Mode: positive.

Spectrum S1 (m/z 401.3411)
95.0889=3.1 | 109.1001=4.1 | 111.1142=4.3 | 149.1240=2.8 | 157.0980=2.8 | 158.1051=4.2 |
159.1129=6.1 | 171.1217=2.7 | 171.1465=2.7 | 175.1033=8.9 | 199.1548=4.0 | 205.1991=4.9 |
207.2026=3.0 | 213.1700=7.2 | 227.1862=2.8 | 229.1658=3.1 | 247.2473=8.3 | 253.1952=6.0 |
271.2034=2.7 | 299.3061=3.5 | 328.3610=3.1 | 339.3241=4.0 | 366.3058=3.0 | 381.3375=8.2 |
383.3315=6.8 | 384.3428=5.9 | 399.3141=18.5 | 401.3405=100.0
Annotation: Tentative composition C27H45O2+. Retention 490 s.

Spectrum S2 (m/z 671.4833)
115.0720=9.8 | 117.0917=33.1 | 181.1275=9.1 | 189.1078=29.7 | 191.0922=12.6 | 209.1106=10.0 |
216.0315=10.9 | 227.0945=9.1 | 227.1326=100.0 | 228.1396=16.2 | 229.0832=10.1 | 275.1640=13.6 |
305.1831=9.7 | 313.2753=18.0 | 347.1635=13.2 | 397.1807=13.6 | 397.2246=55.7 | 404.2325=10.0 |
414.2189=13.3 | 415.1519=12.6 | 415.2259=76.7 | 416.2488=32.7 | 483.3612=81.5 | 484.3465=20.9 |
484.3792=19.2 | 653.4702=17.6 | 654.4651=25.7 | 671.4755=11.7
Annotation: Precursor loses H2O to 653.4702. Formula: undetermined. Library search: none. Retention 490 s.

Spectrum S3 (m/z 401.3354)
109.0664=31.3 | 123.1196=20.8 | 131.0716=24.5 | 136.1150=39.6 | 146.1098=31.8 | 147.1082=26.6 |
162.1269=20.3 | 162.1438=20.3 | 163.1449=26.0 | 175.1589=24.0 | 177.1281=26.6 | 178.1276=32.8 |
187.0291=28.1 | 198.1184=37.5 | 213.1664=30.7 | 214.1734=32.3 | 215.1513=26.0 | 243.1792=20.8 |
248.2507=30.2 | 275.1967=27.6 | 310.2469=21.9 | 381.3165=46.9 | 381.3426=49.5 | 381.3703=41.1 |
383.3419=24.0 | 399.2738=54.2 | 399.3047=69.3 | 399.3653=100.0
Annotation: Tentative composition C27H45O2+. This scan alone may not settle the call. Much of the strong signal is not assigned to this ion. Retention 491 s.

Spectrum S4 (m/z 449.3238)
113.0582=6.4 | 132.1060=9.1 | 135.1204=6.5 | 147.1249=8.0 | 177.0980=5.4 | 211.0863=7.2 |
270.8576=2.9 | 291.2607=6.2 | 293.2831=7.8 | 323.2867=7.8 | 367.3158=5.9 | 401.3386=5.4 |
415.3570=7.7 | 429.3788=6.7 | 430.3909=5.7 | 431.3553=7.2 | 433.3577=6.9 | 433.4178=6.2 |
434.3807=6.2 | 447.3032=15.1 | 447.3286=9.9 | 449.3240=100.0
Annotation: Ion formula C25H46NaO5+; adduct and structure open. Another ion of the same compound would help confirm this. Retention 493 s.

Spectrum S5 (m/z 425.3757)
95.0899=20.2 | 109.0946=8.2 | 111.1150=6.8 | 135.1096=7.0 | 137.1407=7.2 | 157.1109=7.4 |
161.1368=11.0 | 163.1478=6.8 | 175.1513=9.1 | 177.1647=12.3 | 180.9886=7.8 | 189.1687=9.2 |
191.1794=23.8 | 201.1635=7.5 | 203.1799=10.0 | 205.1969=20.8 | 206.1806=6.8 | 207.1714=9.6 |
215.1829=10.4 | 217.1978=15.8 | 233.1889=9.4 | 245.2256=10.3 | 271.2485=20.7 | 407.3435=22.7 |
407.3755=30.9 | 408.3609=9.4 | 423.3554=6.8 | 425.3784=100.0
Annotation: Ion formula C30H49O+; adduct and structure open. Retention 490 s.

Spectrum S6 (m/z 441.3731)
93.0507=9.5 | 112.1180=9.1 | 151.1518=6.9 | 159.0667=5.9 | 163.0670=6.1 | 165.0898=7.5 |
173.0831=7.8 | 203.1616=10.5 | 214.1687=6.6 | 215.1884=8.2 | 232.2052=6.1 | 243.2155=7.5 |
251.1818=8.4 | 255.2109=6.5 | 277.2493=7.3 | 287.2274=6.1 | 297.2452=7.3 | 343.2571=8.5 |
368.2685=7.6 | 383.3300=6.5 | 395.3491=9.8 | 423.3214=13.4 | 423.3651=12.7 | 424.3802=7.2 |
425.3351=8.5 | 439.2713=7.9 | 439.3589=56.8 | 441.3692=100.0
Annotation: Tentative composition C30H49O2+. Retention 493 s.

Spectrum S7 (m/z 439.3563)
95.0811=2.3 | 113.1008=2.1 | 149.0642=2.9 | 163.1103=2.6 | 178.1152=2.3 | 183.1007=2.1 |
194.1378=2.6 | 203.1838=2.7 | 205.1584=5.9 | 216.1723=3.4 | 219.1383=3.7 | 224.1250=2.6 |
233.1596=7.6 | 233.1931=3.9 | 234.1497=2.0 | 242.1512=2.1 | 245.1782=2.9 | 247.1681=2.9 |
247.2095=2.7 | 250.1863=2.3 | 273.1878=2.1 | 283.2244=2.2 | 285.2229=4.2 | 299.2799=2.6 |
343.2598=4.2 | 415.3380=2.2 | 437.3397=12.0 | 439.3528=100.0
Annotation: Tentative composition C30H47O2+. Retention 495 s.

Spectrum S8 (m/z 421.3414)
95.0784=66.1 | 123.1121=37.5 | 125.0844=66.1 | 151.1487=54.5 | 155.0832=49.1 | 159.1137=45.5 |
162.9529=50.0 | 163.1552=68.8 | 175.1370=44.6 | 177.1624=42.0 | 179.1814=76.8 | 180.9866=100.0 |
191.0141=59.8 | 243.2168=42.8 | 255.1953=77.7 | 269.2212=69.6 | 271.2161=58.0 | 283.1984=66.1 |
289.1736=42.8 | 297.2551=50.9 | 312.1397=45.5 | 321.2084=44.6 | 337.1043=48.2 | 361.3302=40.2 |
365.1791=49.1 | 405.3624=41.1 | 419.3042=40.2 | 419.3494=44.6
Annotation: Fragments with one fitting formula: 163.1552 C6H19N4O+, 151.1487 C11H19+. Formula: undetermined. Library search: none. Retention 489 s.

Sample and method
Sample origin: Homo sapiens
Instrument: maXis
Sample metadata: material: skin swab; method: reverse phase C18, positive ESI, maXis II; extract: 80% methanol; clinical group: deceased; treatment: decomposition of donor body outdoors
Title: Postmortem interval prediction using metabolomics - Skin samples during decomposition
